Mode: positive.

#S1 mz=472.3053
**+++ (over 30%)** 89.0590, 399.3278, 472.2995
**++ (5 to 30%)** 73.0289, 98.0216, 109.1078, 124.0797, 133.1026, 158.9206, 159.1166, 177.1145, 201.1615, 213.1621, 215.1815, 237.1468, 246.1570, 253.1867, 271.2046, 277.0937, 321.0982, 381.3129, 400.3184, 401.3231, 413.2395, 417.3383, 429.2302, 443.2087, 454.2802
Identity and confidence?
C26H43NNaO5+; most likely C26H43NO5 as [M+Na]+. No structure assigned. A better scan would help confirm this. It comes off at 5.3 min.
Candidates for C26H43NO5 [M+Na]+, with the chance of each: 11% glycodeoxycholic acid, CC(CCC(=O)NCC(=O)O)C1CCC2C3CCC4CC(O)CCC4(C)C3CC(O)C12C; 4% Glycohyodeoxycholic acid, CC(CCC(=O)NCC(=O)O)C1CCC2C3CC(O)C4CC(O)CCC4(C)C3CCC12C; 85% not listed
Assigned peaks: 73.0289 = C3H5O2+; 159.1166 = C12H15+; 381.3129 = C25H42NaO+ (CHNO4 lost); 472.2995 = precursor

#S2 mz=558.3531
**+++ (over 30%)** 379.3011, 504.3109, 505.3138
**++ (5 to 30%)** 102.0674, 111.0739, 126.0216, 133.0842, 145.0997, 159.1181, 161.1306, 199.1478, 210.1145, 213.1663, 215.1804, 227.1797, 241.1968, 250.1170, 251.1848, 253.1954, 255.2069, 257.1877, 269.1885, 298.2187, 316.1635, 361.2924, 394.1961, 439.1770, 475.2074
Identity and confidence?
Tentatively CC(CCCC(C)C1CCC2C3C(O)CC4CC(O)CCC4(C)C3CC(O)C12C)C(=O)NCCS(=O)(=O)O or a related isomer (C29H51NO7S, [M+H]+). Class: Steroids and steroid derivatives. A better scan would help confirm this. It comes off at 5.1 min.
Candidates for C29H51NO7S [M+H]+, with the chance of each: 22% CC(CCCC(C)C1CCC2C3C(O)CC4CC(O)CCC4(C)C3CC(O)C12C)C(=O)NCCS(=O)(=O)O; 5% CC(CCCC(C)C1C(O)CC2C3C(O)CC4CC(O)CCC4(C)C3CCC21C)C(=O)NCCS(=O)(=O)O (in silico); 4% CC(CCCC(C)C1CCC2C3C(O)CC4CC(O)CC(O)C4(C)C3CCC12C)C(=O)NCCS(=O)(=O)O; 69% not listed
Assigned peaks: 126.0216 = C2H8NO3S+; 145.0997 = C11H13+; 159.1181 = C9H19S+; 161.1306 = C12H17+; 199.1478 = C15H19+; 210.1145 = C8H20NO3S+; 213.1663 = C13H25S+; 241.1968 = C15H29S+; 251.1848 = C12H27O5+; 255.2069 = C19H27+; 257.1877 = C18H25O+; 269.1885 = C19H25O+; 298.2187 = C17H32NOS+; 504.3109 = C29H46NO4S+ (3 H2O lost)

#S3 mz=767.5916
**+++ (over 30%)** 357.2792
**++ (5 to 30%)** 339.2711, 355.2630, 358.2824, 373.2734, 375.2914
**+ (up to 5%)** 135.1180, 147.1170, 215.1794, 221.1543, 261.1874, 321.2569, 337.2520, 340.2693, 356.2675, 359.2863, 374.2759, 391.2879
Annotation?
Tentatively CC(CCC(=O)OC1CCC2(C)C(CCC3C2CC(O)C2(C)C(C(C)CCC(=O)O)CCC32)C1)C1CCC2C3CCC4CC(O)CCC4(C)C3CC(O)C12C or a related isomer (C48H78O7, [M+H]+). Class: Steroids and steroid derivatives. It comes off at 5.6 min.
Candidates for C48H78O7 [M+H]+, with the chance of each: 12% CC(CCC(=O)OC1CCC2(C)C(C1)CC(O)C1C2CCC2(C)C(C(C)CCC(=O)O)CCC12)C1CCC2C3C(O)CC4CC(O)CCC4(C)C3CCC12C; 8% CC(CCC(=O)OC1CCC2(C)C(CCC3C2CC(O)C2(C)C(C(C)CCC(=O)O)CCC32)C1)C1CCC2C3CCC4CC(O)CCC4(C)C3CC(O)C12C; 3% CC(CCC(=O)O)C1CCC2C3C(O)CC4CC(OC(=O)CCC(C)C5CCC6C7CCC8CC(O)CCC8(C)C7CC(O)C56C)CCC4(C)C3CCC12C; 3% CC(CCC(=O)OC1CCC2(C)C(C1)CC(O)C1C2CCC2(C)C(C(C)CCC(=O)O)CCC12)C1CCC2C3CC(O)C4CC(O)CCC4(C)C3CCC12C; 3% CC(CCC(=O)OC1CC2CC(O)CCC2(C)C2CCC3(C)C(C(C)CCC(=O)O)CCC3C12)C1CCC2C3C(O)CC4CC(O)CCC4(C)C3CCC12C; 71% not listed
Assigned peaks: 355.2630 = C24H35O2+; 357.2792 = C24H37O2+; 373.2734 = C24H37O3+; 375.2914 = C24H39O3+

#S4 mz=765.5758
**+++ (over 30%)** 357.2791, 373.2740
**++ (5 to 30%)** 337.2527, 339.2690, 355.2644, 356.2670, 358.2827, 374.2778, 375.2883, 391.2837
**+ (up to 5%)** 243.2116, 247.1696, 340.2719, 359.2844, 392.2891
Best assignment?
Best ion formula, uncertain: C48H77O7+. It comes off at 5.6 min.
Assigned peaks: 339.2690 = C24H35O+; 355.2644 = C24H35O2+; 357.2791 = C24H37O2+; 373.2740 = C24H37O3+; 375.2883 = C24H39O3+; 391.2837 = C24H39O4+

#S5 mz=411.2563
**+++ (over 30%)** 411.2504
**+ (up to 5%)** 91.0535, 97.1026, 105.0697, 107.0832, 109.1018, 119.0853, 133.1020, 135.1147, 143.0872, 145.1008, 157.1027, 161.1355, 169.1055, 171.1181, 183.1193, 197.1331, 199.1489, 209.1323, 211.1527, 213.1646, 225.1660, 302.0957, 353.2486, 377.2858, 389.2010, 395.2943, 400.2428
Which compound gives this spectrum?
Ion formula C24H36NaO4+; adduct and structure open. A better scan would help confirm this. It comes off at 5.7 min.

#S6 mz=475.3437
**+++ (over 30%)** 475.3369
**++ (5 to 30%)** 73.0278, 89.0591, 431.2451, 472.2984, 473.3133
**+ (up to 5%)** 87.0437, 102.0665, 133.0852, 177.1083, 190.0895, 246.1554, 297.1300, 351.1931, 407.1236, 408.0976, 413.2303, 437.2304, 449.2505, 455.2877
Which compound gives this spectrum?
Best ion formula, uncertain: C27H48NaO5+. Another ion of the same compound would help confirm this. It comes off at 5.3 min.

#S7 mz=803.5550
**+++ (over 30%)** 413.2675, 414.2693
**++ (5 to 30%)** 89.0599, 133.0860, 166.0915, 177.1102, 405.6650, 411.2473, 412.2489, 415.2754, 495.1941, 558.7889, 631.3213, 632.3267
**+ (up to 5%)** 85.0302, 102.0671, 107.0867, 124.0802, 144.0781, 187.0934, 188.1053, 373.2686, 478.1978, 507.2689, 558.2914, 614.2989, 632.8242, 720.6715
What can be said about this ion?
Best ion formula, uncertain: C48H76NaO8+. Another ion of the same compound would help confirm this. It comes off at 5.5 min.
Assigned peaks: 107.0867 = C8H11+; 495.1941 = C26H32NaO8+

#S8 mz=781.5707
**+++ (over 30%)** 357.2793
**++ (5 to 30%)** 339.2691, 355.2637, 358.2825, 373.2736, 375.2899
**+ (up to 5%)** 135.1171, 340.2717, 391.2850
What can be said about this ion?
Best ion formula, uncertain: C48H77O8+. A better scan would help confirm this. It comes off at 5.6 min.
Candidates, with the chance of each: 7% 7alpha-hydroxy-3-oxo-5beta-cholan-24-oate, CC(CCC(=O)O)C1CCC2C3C(O)CC4CC(=O)CCC4(C)C3CCC12C as [2M+H]+; 4% CC(CCC(=O)O)C1CCC2C3C(O)CC4CC(OC(=O)CCC(C)C5CCC6C7C(O)CC8CC(O)CCC8(C)C7CC(=O)C56C)CCC4(C)C3CCC12C as [M+H]+; 3% 12alpha-hydroxy-3-oxo-5beta-cholan-24-oate, CC(CCC(=O)O)C1CCC2C3CCC4CC(=O)CCC4(C)C3CC(O)C12C as [2M+H]+; 86% not listed
Assigned peaks: 339.2691 = C24H35O+; 355.2637 = C24H35O2+; 357.2793 = C24H37O2+; 373.2736 = C24H37O3+; 375.2899 = C24H39O3+

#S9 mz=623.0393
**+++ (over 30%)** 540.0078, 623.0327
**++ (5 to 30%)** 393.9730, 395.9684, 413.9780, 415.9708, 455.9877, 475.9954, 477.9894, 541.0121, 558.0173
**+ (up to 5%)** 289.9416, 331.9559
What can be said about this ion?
Likely inorganic or metal-containing ion. A better scan would help confirm this. It comes off at 5.9 min.

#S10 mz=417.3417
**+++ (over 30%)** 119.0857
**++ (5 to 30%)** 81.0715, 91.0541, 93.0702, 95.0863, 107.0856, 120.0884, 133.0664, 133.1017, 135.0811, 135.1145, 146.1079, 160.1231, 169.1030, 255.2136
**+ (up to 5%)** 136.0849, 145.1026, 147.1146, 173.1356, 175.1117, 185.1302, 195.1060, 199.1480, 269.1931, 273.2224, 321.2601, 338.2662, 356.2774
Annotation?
Best ion formula, uncertain: C27H45O3+. A better scan would help confirm this. It comes off at 5.8 min.
Candidates for C27H44O3 [M+H]+, with the chance of each: 29% Secalciferol, C=C1CCC(O)CC1=CC=C1CCCC2(C)C1CCC2C(C)CCC(O)C(C)(C)O; 12% Tigogenin, CC1CCC2(OC1)OC1CC3C4CCC5CC(O)CCC5(C)C4CCC3(C)C1C2C; 12% CC1=C(CCC(C)CO)OC2CC3C4CCC5CC(O)CCC5(C)C4CCC3(C)C12; 4% CC1COC(C2OC3CC4C5CCC6CC(O)CCC6(C)C5CCC4(C)C3C2C)C1; 43% not listed
Assigned peaks: 91.0541 = C7H7+; 93.0702 = C7H9+; 95.0863 = C7H11+; 107.0856 = C8H11+; 119.0857 = C9H11+; 133.1017 = C10H13+; 135.0811 = C9H11O+; 135.1145 = C10H15+; 175.1117 = C12H15O+

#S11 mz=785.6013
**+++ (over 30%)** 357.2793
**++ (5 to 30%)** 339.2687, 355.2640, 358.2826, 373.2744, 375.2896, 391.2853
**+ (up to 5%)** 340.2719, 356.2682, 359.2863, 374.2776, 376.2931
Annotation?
Ion formula C48H81O8+; adduct and structure open. A better scan would help confirm this. It comes off at 5.6 min.
Candidates for C24H40O4 [2M+H]+, with the chance of each: 30% Deoxycholic acid, CC(CCC(=O)O)C1CCC2C3CCC4CC(O)CCC4(C)C3CC(O)C12C; 11% ChenoDeoxyCholic acid, CC(CCC(=O)O)C1CCC2C3C(O)CC4CC(O)CCC4(C)C3CCC12C; 4% Hyodeoxycholic acid, CC(CCC(=O)O)C1CCC2C3CC(O)C4CC(O)CCC4(C)C3CCC12C; 3% CC(CCC(=O)O)C1CCC2C3CCC4CC(O)CCC4(C)C3C(O)CC12C; 3% 1beta,3alpha-Dihydroxy-5beta-cholan-24-oic Acid, CC(CCC(=O)O)C1CCC2C3CCC4CC(O)CC(O)C4(C)C3CCC12C; 49% not listed
Assigned peaks: 339.2687 = C24H35O+; 355.2640 = C24H35O2+; 357.2793 = C24H37O2+; 373.2744 = C24H37O3+; 375.2896 = C24H39O3+; 391.2853 = C24H39O4+

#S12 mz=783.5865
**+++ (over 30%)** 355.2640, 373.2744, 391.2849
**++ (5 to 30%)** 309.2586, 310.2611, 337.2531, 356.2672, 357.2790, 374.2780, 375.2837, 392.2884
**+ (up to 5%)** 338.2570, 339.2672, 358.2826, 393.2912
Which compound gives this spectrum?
Best ion formula, uncertain: C48H79O8+. A better scan would help confirm this. It comes off at 5.7 min.
Candidates for C48H78O8 [M+H]+, with the chance of each: 17% CC(CCC(=O)O)C1CCC2C3C(O)CC4CC(OC(=O)CCC(C)C5CCC6C7C(O)CC8CC(O)CCC8(C)C7CC(O)C56C)CCC4(C)C3CCC12C; 4% CC(CCC(=O)OC1CCC2(C)C(C1)CC(O)C1C2CC(O)C2(C)C(C(C)CCC(=O)O)CCC12)C1CCC2C3CCC4CC(O)CCC4(C)C3CC(O)C12C; 3% CC(CCC(=O)OC1CCC2(C)C(C1)CC(O)C1C2CC(O)C2(C)C(C(C)CCC(=O)O)CCC12)C1CCC2C3C(O)CC4CC(O)CCC4(C)C3CCC12C; 76% not listed
Assigned peaks: 309.2586 = C23H33+; 355.2640 = C24H35O2+; 357.2790 = C24H37O2+; 373.2744 = C24H37O3+; 391.2849 = C24H39O4+

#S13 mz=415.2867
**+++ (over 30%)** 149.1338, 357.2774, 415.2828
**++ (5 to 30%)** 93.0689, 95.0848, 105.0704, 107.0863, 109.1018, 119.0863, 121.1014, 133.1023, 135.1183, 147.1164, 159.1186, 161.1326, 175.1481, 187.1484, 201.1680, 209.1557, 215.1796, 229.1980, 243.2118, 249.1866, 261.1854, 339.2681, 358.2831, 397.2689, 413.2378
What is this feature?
[M+Na]+ of C24H40O4; probably ChenoDeoxyCholic acid, CC(CCC(=O)O)C1CCC2C3C(O)CC4CC(O)CCC4(C)C3CCC12C or a near isomer. Class: Steroids and steroid derivatives. It comes off at 5.6 min.
Candidates for C24H40O4 [M+Na]+, with the chance of each: 30% Deoxycholic acid, CC(CCC(=O)O)C1CCC2C3CCC4CC(O)CCC4(C)C3CC(O)C12C; 6% ChenoDeoxyCholic acid, CC(CCC(=O)O)C1CCC2C3C(O)CC4CC(O)CCC4(C)C3CCC12C; 5% CC(CCC(=O)O)C1CCC2C3CCC4CC(O)CCC4(C)C3C(O)CC12C; 3% Hyodeoxycholic acid, CC(CCC(=O)O)C1CCC2C3CC(O)C4CC(O)CCC4(C)C3CCC12C; 56% not listed
Assigned peaks: 95.0848 = C7H11+; 105.0704 = C8H9+; 107.0863 = C8H11+; 109.1018 = C8H13+; 119.0863 = C9H11+; 121.1014 = C9H13+; 133.1023 = C10H13+; 147.1164 = C11H15+; 161.1326 = C12H17+; 175.1481 = C13H19+; 187.1484 = C14H19+; 215.1796 = C16H23+; 243.2118 = C18H27+ (C6H13NaO4 lost); 261.1854 = C17H25O2+ (C7H15NaO2 lost); 339.2681 = C24H35O+ (H5NaO3 lost); 397.2689 = C24H38NaO3+ (H2O lost); 415.2828 = precursor

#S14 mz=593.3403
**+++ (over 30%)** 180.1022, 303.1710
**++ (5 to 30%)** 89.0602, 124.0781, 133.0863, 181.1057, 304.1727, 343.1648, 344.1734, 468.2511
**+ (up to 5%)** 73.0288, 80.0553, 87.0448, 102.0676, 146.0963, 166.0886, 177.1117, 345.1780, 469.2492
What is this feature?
Best ion formula, uncertain: C33H45N4O6+. A better scan would help confirm this. It comes off at 5.4 min.
Candidates for C33H44N4O6 [M+H]+, with the chance of each: 30% Urobilinogen, CCC1=C(C)C(Cc2[nH]c(Cc3[nH]c(CC4NC(=O)C(C)=C4CC)c(C)c3CCC(=O)O)c(CCC(=O)O)c2C)NC1=O; 3% CCC1=C(C)C(Cc2[nH]c(Cc3[nH]c(CC4NC(=O)C(CC)=C4C)c(C)c3CCC(=O)O)c(CCC(=O)O)c2C)NC1=O; 67% not listed
Assigned peaks: 73.0288 = C3H5O2+; 180.1022 = C10H14NO2+; 344.1734 = C22H22N3O+

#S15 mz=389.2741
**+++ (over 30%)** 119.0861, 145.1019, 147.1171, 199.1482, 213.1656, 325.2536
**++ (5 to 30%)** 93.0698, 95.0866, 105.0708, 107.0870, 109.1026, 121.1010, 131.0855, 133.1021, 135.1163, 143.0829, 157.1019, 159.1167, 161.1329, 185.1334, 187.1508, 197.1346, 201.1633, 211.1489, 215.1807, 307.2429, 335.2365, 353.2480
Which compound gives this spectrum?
Tentatively 3,12-Diketocholanic acid, CC(CCC(=O)O)C1CCC2C3CCC4CC(=O)CCC4(C)C3CC(=O)C12C (C24H36O4, [M+H]+). Class: Steroids and steroid derivatives. It comes off at 5.8 min.
Candidates for C24H36O4 [M+H]+, with the chance of each: 67% 3,12-Diketocholanic acid, CC(CCC(=O)O)C1CCC2C3CCC4CC(=O)CCC4(C)C3CC(=O)C12C; 3% 7,12-Dioxo-5beta-cholan-24-oic acid, CC(CCC(=O)O)C1CCC2C3C(=O)CC4CCCCC4(C)C3CC(=O)C12C; 30% not listed
Assigned peaks: 93.0698 = C7H9+; 95.0866 = C7H11+; 105.0708 = C8H9+; 119.0861 = C9H11+; 121.1010 = C9H13+; 131.0855 = C10H11+; 133.1021 = C10H13+; 135.1163 = C10H15+; 143.0829 = C11H11+; 145.1019 = C11H13+; 147.1171 = C11H15+; 157.1019 = C12H13+; 159.1167 = C12H15+; 161.1329 = C12H17+; 185.1334 = C14H17+; 199.1482 = C15H19+ (C9H18O4 lost); 201.1633 = C15H21+ (C9H16O4 lost); 211.1489 = C16H19+ (C8H18O4 lost); 215.1807 = C16H23+ (C8H14O4 lost); 307.2429 = C23H31+ (CH6O4 lost); 325.2536 = C23H33O+ (CH2O2 + H2O lost); 335.2365 = C24H31O+ (3 H2O lost); 353.2480 = C24H33O2+ (2 H2O lost)

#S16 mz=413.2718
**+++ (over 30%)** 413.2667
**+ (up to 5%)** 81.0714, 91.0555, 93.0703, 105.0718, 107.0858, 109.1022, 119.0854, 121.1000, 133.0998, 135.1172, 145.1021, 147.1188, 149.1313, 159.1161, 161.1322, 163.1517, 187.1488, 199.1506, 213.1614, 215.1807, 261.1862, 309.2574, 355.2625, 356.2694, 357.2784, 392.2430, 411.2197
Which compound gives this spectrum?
Ion formula C24H38NaO4+; adduct and structure open. Class: Steroids and steroid derivatives. It comes off at 5.7 min.
Assigned peaks: 91.0555 = C7H7+; 93.0703 = C7H9+; 107.0858 = C8H11+; 109.1022 = C8H13+; 119.0854 = C9H11+; 135.1172 = C10H15+; 145.1021 = C11H13+; 149.1313 = C11H17+; 159.1161 = C12H15+; 161.1322 = C12H17+; 187.1488 = C14H19+; 215.1807 = C16H23+ (C8H15NaO4 lost); 261.1862 = C17H25O2+ (C7H13NaO2 lost); 309.2574 = C23H33+ (CH5NaO4 lost); 413.2667 = precursor

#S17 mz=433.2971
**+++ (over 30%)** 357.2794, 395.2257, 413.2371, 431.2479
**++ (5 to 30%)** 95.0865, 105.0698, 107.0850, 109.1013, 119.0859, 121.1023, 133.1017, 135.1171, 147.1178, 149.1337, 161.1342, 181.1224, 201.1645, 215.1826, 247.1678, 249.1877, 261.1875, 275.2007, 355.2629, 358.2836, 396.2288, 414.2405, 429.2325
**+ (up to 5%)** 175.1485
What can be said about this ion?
Best ion formula, uncertain: C24H42NaO5+. Another ion of the same compound would help confirm this. Some main peaks are unassigned, so the spectrum may be mixed. It comes off at 6.1 min.

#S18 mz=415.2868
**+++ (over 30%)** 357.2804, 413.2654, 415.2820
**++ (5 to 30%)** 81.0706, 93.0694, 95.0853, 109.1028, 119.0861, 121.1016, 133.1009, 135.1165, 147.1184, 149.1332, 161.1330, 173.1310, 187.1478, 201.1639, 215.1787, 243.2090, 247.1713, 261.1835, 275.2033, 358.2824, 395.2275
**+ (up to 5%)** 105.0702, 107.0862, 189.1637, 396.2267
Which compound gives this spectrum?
Best ion formula, uncertain: C24H40NaO4+. A better scan would help confirm this. It comes off at 6.0 min.

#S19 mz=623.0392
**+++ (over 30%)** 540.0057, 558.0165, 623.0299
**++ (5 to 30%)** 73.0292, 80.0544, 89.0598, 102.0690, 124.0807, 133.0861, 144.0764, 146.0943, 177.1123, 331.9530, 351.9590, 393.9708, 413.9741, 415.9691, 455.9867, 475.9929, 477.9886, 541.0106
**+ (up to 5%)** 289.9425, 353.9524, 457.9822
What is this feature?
Likely inorganic or metal-containing ion. A better scan would help confirm this. It comes off at 5.4 min.

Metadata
Species: Homo sapiens
MS platform: maXis
Preparation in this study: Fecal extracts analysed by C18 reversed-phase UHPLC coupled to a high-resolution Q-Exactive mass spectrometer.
Sample: clinical group: Crohn's disease; material: feces
Project: IBD Severity Part 2 Human Samples
Repository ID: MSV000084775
